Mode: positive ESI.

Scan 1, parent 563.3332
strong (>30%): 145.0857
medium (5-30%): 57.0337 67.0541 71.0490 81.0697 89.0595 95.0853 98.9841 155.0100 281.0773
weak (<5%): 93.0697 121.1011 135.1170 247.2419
Best ion formula, uncertain: C28H52O9P+. RT = 8.9 min.
Assigned peaks: 57.0337 C3H5O+ | 67.0541 C5H7+ | 71.0490 C4H7O+ | 81.0697 C6H9+ | 89.0595 C4H9O2+ | 95.0853 C7H11+ | 98.9841 H4O4P+ | 121.1011 C9H13+ | 145.0857 C7H13O3+ | 155.0100 C3H8O5P+ | 281.0773 C10H18O7P+

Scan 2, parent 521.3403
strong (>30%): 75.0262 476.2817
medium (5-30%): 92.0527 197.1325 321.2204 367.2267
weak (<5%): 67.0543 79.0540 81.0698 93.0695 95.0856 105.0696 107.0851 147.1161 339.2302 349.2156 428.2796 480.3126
Best ion formula, uncertain: C29H49N2O4S+. This ion alone may not settle the call. RT = 5.7 min.
Assigned peaks: 75.0262 C3H7S+ | 79.0540 C6H7+ | 81.0698 C6H9+ | 92.0527 C3H10NS+ | 147.1161 C11H15+ | 197.1325 C15H17+ | 321.2204 C15H33N2O3S+ | 349.2156 C16H33N2O4S+ | 476.2817 C27H42NO4S+ | 480.3126 C27H46NO4S+

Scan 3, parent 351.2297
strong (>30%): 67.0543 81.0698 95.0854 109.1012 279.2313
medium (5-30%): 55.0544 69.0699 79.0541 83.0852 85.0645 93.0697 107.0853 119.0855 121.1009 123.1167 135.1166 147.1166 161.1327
Ranked ion formulas (unconfirmed): C24H31O2+ (score 0.42, explains 97%). Low-mass fragments fit 161.1327 C12H17+, 147.1166 C11H15+, 135.1166 C10H15+, 123.1167 C9H15+, 121.1009 C9H13+, 119.0855 C9H11+, 109.1012 C8H13+, 107.0853 C8H11+, 95.0854 C7H11+, 93.0697 C7H9+, 85.0645 C5H9O+, 83.0852 C6H11+, 81.0698 C6H9+, 79.0541 C6H7+, 69.0699 C5H9+, 67.0543 C5H7+, 55.0544 C4H7+. RT = 6.2 min

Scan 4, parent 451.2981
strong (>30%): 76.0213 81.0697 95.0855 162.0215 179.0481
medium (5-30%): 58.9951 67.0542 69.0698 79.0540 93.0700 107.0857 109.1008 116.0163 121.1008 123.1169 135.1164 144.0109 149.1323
Ion C25H43N2O3S+, likely [M+H]+ of C25H42N2O3S; structure open. Likely class: Carboxylic acids and derivatives. RT = 6.8 min.
Possible structures for C25H42N2O3S [M+H]+ (probability): S-[(2E,6E,10E)-geranylgeranyl]-cysteinylglycine, CC(C)=CCCC(C)=CCCC(C)=CCCC(C)=CCSCC(N)C(=O)NCC(=O)O (0.47) | not listed (0.53)
Assigned peaks: 58.9951 C2H3S+ | 67.0542 C5H7+ | 69.0698 C5H9+ | 76.0213 C2H6NS+ | 79.0540 C6H7+ | 81.0697 C6H9+ | 93.0700 C7H9+ | 95.0855 C7H11+ | 107.0857 C8H11+ | 109.1008 C8H13+ | 116.0163 C4H6NOS+ | 121.1008 C9H13+ | 123.1169 C9H15+ | 135.1164 C10H15+ | 144.0109 C5H6NO2S+ | 149.1323 C11H17+ | 162.0215 C5H8NO3S+

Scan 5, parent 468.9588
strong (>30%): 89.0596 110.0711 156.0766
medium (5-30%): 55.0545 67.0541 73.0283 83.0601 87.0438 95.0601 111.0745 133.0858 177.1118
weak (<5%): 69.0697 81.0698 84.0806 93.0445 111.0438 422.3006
Low-mass fragments fit 156.0766 C6H10N3O2+, 133.0858 C6H13O3+, 110.0711 C5H8N3+, 95.0601 C5H7N2+, 89.0596 C4H9O2+, 87.0438 C4H7O2+, 83.0601 C4H7N2+, 73.0283 C3H5O2+, 67.0541 C5H7+, 55.0545 C4H7+. RT = 4.8 min

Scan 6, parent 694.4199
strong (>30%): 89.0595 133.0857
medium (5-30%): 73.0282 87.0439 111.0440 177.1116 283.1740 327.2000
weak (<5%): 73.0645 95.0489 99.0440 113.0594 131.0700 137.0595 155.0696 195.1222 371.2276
Best ion formula, uncertain: C30H64NO16+. RT = 4.9 min.
Possible structures for C30H60O16 [M+NH4]+ (probability): OCCOCCOCCOCCOCCOCCOCCOC=COCCOCCOCCOCCOCCOCCOCCO (in silico) (0.12) | not listed (0.88)
Assigned peaks: 73.0282 C3H5O2+ | 87.0439 C4H7O2+ | 89.0595 C4H9O2+ | 95.0489 C6H7O+ | 111.0440 C6H7O2+ | 113.0594 C6H9O2+ | 131.0700 C6H11O3+ | 133.0857 C6H13O3+ | 177.1116 C8H17O4+ | 283.1740 C12H27O7+ | 327.2000 C14H31O8+

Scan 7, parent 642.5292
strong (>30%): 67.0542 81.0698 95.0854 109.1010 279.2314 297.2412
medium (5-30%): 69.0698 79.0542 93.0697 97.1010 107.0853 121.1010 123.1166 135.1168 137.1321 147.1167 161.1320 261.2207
Best ion formula, uncertain: C37H72NO7+. RT = 8.1 min.
Assigned peaks: 67.0542 C5H7+ | 69.0698 C5H9+ | 79.0542 C6H7+ | 81.0698 C6H9+ | 93.0697 C7H9+ | 95.0854 C7H11+ | 97.1010 C7H13+ | 107.0853 C8H11+ | 109.1010 C8H13+ | 121.1010 C9H13+ | 123.1166 C9H15+ | 135.1168 C10H15+ | 137.1321 C10H17+ | 147.1167 C11H15+ | 161.1320 C12H17+ | 261.2207 C18H29O+ | 279.2314 C18H31O2+ | 297.2412 C18H33O3+

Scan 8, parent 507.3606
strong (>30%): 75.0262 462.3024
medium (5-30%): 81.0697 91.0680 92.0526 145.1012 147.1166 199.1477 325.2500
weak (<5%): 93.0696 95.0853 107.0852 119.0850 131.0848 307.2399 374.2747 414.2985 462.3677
Best ion formula, uncertain: C29H51N2O3S+. RT = 6.6 min.
Assigned peaks: 75.0262 C3H7S+ | 81.0697 C6H9+ | 92.0526 C3H10NS+ | 93.0696 C7H9+ | 95.0853 C7H11+ | 107.0852 C8H11+ | 119.0850 C9H11+ | 131.0848 C10H11+ | 145.1012 C11H13+ | 147.1166 C11H15+ | 199.1477 C15H19+ | 307.2399 C15H35N2O2S+ | 414.2985 C26H40NO3+ | 462.3024 C27H44NO3S+

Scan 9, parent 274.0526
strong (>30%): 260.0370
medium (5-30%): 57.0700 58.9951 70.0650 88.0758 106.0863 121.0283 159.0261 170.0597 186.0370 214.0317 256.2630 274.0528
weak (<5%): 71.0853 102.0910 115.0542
Ion C14H12NO3S+, likely [M+H]+ of C14H11NO3S; structure open. RT = 6.0 min.
Assigned peaks: 58.9951 C2H3S+ | 121.0283 C7H5O2+ | 159.0261 C10H7S+ | 170.0597 C11H8NO+ | 186.0370 C11H8NS+ | 214.0317 C12H8NOS+ | 260.0370 C13H10NO3S+ | 274.0528 precursor

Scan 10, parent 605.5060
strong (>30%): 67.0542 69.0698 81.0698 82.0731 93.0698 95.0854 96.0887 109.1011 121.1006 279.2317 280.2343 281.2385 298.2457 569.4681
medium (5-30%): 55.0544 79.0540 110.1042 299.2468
Low-mass fragments fit 121.1006 C9H13+, 109.1011 C8H13+, 95.0854 C7H11+, 93.0698 C7H9+, 81.0698 C6H9+, 79.0540 C6H7+, 69.0698 C5H9+, 67.0542 C5H7+, 55.0544 C4H7+. RT = 7.8 min

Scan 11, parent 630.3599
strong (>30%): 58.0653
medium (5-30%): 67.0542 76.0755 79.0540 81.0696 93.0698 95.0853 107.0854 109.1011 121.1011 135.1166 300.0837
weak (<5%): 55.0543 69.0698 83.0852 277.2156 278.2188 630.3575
Ranked ion formulas (unconfirmed): C28H57NO12P+ (score 0.32, explains 87%); C33H53NNaO9+ (score 0.10, explains 87%). Low-mass fragments fit 135.1166 C10H15+, 121.1011 C9H13+, 109.1011 C8H13+, 107.0854 C8H11+, 95.0853 C7H11+, 93.0698 C7H9+, 81.0696 C6H9+, 79.0540 C6H7+, 76.0755 C3H10NO+, 67.0542 C5H7+, 58.0653 C3H8N+. RT = 7.4 min

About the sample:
Source: Mus musculus
MS platform: Q Exactive
Preparation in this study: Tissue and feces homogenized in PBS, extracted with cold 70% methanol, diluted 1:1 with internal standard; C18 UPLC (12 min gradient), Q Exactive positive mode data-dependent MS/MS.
Material: feces
Genotype: Baat knockout
Extract: 70% methanol
Project: BAAT knockout mouse metabolome
Repository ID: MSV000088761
